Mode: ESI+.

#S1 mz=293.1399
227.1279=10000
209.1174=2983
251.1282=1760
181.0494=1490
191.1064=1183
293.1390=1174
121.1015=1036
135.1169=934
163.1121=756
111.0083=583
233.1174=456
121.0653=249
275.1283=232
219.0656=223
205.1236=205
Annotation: No formula scored well. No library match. Observed at 31.8 min.

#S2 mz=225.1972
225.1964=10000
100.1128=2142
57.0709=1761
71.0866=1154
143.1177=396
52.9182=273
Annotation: Fragments with one fitting formula: 100.1128 C6H14N+, 71.0866 C5H11+, 57.0709 C4H9+. No formula scored well. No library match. Observed at 31.8 min.

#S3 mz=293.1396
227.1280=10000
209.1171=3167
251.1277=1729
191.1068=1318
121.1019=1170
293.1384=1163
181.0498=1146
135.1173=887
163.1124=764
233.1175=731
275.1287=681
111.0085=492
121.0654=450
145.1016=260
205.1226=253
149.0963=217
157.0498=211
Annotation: No formula scored well. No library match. Observed at 31.9 min.

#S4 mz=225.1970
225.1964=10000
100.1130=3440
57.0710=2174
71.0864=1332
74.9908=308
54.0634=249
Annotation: Fragments with one fitting formula: 100.1130 C6H14N+, 71.0864 C5H11+, 57.0710 C4H9+. No formula scored well. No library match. Observed at 31.9 min.

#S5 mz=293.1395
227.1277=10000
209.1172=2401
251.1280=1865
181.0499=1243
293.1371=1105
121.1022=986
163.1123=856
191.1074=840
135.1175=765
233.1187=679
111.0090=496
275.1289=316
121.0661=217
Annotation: Fragments with one fitting formula: 121.1022 C9H13+. No formula scored well. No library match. Observed at 31.9 min.

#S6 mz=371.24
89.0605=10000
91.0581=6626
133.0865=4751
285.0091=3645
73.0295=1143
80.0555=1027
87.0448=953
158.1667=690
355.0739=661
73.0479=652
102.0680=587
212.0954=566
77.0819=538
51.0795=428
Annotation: Fragments with one fitting formula: 158.1667 C8H20N3+, 89.0605 C4H9O2+, 87.0448 C4H7O2+, 73.0295 C3H5O2+. Often a marker: 89.0605 (polyethylene glycol unit); isomers are possible. No formula scored well. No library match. Observed at 31.9 min.

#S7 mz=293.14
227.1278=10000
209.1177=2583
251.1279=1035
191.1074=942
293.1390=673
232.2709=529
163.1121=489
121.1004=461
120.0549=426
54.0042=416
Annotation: No formula scored well. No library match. Observed at 32.0 min.

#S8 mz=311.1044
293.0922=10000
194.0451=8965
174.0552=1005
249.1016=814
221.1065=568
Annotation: No formula scored well. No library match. Observed at 32.0 min.

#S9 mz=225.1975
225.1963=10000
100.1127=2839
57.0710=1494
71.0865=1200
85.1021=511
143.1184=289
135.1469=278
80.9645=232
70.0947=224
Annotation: Fragments with one fitting formula: 100.1127 C6H14N+, 85.1021 C6H13+, 71.0865 C5H11+, 57.0710 C4H9+. No formula scored well. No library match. Observed at 32.0 min.

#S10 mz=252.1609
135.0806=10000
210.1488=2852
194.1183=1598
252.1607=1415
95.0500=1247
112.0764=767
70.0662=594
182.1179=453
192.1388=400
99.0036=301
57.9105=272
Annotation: Fragments with one fitting formula: 70.0662 C4H8N+. No formula scored well. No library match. Observed at 32.0 min.

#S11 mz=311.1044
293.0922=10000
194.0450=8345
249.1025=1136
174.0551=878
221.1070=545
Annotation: No formula scored well. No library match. Observed at 32.1 min.

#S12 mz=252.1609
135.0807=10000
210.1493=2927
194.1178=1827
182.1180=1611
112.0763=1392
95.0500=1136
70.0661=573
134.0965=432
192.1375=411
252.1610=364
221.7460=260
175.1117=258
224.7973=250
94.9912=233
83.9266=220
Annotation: Fragments with one fitting formula: 70.0661 C4H8N+. No formula scored well. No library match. Observed at 32.1 min.

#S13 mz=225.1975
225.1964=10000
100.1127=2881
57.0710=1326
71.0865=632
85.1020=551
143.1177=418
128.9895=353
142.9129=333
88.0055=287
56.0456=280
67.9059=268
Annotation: Fragments with one fitting formula: 100.1127 C6H14N+, 85.1020 C6H13+, 71.0865 C5H11+, 57.0710 C4H9+. No formula scored well. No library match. Observed at 32.1 min.

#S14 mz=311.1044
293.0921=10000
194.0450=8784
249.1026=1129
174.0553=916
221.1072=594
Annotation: No formula scored well. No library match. Observed at 32.1 min.

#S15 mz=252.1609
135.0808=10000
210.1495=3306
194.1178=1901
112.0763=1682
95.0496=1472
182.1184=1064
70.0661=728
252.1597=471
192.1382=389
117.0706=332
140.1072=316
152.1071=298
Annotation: Fragments with one fitting formula: 70.0661 C4H8N+. No formula scored well. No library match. Observed at 32.1 min.

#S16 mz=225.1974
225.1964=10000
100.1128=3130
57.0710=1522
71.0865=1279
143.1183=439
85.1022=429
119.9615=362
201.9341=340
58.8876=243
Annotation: Fragments with one fitting formula: 100.1128 C6H14N+, 85.1022 C6H13+, 71.0865 C5H11+, 57.0710 C4H9+. No formula scored well. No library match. Observed at 32.1 min.

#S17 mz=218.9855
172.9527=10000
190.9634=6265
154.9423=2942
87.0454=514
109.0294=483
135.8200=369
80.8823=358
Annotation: Likely inorganic or metal-containing ion. Confidence 0.80. Observed at 32.1 min.

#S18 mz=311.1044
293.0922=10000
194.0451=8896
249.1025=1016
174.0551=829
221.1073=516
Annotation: No formula scored well. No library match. Observed at 32.1 min.

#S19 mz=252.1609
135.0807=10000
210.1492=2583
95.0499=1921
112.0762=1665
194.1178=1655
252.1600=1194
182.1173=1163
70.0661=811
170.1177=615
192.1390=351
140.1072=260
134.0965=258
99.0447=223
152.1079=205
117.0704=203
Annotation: Fragments with one fitting formula: 70.0661 C4H8N+. No formula scored well. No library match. Observed at 32.1 min.

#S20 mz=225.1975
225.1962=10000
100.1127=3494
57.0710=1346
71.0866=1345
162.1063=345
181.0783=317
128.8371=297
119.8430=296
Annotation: Fragments with one fitting formula: 100.1127 C6H14N+, 71.0866 C5H11+, 57.0710 C4H9+. No formula scored well. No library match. Observed at 32.1 min.

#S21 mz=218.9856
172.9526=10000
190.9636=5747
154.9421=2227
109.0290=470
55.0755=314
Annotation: Likely inorganic or metal-containing ion. Confidence 0.80. Observed at 32.1 min.

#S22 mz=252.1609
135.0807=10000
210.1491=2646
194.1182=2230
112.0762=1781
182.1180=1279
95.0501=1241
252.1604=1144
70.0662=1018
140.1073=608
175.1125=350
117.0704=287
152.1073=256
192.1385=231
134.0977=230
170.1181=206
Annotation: Fragments with one fitting formula: 70.0662 C4H8N+. No formula scored well. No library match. Observed at 32.1 min.

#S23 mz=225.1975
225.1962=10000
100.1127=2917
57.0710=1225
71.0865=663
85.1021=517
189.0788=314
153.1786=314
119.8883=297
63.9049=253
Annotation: Fragments with one fitting formula: 100.1127 C6H14N+, 85.1021 C6H13+, 71.0865 C5H11+, 57.0710 C4H9+. No formula scored well. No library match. Observed at 32.1 min.

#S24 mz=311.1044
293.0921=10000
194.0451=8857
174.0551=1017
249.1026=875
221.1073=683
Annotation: No formula scored well. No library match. Observed at 32.2 min.

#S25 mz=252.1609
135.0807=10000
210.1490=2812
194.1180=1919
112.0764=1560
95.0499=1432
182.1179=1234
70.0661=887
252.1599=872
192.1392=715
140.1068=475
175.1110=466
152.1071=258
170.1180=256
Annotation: Fragments with one fitting formula: 70.0661 C4H8N+. No formula scored well. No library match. Observed at 32.2 min.

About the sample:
Organism or sample type: Streptomyces coelicolor
MS platform: Diones UltiMate 3000
Preparation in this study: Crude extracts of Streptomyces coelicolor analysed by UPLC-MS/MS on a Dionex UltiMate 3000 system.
Title: Streptomyces data August 2019
Accession: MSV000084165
